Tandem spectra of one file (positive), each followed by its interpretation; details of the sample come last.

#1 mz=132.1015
84.0415=2
86.0968=44 = C5H12N+ (CH2O2 lost)
87.1013=2
113.0587=3
116.0693=10 = C5H10NO2+ (CH4 lost)
123.0239=2
132.1015=100 = precursor
Ion C6H14NO2+, likely [M+H]+ of C6H13NO2; structure open. Class: Carboxylic acids and derivatives. A better scan would help confirm this. tR 0.8 min.
Structure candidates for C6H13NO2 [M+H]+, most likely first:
0.12 Leucine, CC(C)CC(N)C(=O)O
0.06 Isoleucine, CCC(C)C(N)C(=O)O
0.82 none of these

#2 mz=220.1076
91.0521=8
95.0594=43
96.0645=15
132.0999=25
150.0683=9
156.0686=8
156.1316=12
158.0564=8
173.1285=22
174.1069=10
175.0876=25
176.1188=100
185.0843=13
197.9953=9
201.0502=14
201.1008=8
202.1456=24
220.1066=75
Tentative composition C11H14N3O2+. tR 0.8 min.

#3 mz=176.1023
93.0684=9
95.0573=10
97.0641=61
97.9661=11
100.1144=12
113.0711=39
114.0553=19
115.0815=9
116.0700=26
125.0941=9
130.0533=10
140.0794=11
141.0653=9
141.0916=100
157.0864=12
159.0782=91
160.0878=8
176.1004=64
Low-mass fragments fit 116.0700 C5H10NO2+, 114.0553 C5H8NO2+, 113.0711 C5H9N2O+. tR 0.9 min.

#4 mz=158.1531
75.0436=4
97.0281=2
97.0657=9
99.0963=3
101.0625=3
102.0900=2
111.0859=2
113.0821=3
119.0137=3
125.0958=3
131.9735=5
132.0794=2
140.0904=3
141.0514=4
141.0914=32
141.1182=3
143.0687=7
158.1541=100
Tentative composition C9H20NO+. The call may need more than this one scan. tR 0.9 min.

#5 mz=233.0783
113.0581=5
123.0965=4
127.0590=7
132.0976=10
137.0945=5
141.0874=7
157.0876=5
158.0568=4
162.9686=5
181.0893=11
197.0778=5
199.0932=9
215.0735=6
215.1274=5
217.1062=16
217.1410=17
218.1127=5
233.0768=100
Tentative composition C11H14NaO4+. The call may need more than this one scan. tR 0.9 min.

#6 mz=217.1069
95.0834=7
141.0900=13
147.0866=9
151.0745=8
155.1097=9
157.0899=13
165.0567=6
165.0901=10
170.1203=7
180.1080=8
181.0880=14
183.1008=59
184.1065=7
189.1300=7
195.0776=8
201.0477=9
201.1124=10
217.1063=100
Tentative composition C10H17O5+. tR 1.0 min.

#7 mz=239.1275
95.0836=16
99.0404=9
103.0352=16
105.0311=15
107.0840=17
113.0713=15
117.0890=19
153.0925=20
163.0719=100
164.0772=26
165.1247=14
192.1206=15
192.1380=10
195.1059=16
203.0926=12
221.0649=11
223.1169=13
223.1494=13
Ion C13H19O4+, likely [M+H]+ of C13H18O4; structure open. tR 1.0 min.

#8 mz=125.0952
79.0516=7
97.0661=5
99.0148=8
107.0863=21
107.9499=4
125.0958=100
Tentative composition C8H13O+. tR 1.0 min.

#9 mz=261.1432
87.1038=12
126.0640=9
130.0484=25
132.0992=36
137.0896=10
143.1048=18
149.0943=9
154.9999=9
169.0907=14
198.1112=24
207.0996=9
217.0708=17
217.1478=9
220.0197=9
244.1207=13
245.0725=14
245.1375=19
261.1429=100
Composition C11H21N2O5+; not identified further. A better scan would help confirm this. tR 1.0 min.

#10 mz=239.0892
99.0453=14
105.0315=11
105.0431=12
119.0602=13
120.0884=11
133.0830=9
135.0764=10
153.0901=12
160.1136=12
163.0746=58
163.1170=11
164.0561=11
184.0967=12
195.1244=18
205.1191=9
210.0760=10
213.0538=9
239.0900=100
Tentative composition C10H16NaO5+. Another ion of the same compound would help confirm this. tR 1.1 min.

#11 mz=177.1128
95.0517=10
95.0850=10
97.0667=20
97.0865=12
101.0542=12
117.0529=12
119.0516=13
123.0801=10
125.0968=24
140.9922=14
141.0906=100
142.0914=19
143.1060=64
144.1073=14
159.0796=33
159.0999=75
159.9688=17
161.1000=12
Composition C8H17O4+; not identified further. A better scan would help confirm this. tR 1.1 min.

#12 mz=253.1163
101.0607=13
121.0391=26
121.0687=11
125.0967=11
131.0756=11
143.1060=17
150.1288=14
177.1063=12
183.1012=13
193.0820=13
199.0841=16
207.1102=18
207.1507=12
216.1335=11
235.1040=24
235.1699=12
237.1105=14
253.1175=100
Tentative composition C12H17N2O4+. A better scan would help confirm this. tR 1.1 min.

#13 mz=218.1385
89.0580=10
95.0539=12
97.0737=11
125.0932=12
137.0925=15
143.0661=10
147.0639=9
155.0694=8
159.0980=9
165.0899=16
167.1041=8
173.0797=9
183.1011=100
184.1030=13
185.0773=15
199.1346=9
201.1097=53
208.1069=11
Composition C10H20NO4+; not identified further. tR 1.1 min.

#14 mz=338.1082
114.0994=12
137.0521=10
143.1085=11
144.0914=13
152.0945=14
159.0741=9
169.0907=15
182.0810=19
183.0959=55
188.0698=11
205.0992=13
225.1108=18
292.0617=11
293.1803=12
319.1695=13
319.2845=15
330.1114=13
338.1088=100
Unknown. tR 1.2 min.

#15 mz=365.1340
99.0768=12
130.0636=9 = C9H8N+
137.0972=8
146.0613=14
167.0983=10
183.0969=20 = C5H15N2O5+ (C12H6O2 lost)
185.0815=30 = C9H13O4+ (C8H8N2O3 lost)
188.0709=75 = C11H10NO2+ (C6H11NO5 lost)
195.0978=8 = C6H15N2O5+ (C11H6O2 lost)
205.0967=68 = C11H13N2O2+ (C6H8O5 lost)
206.0968=17 = C15H12N+ (C2H9NO7 lost)
207.0587=8
230.1189=8
233.0779=15
251.1278=7 = C14H19O4+ (C3H2N2O3 lost)
307.0742=10
349.2571=20
365.1346=100 = precursor
Tentative composition C17H21N2O7+. tR 1.3 min.

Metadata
Study organism: Homo sapiens
Acquired on: maXis
Preparation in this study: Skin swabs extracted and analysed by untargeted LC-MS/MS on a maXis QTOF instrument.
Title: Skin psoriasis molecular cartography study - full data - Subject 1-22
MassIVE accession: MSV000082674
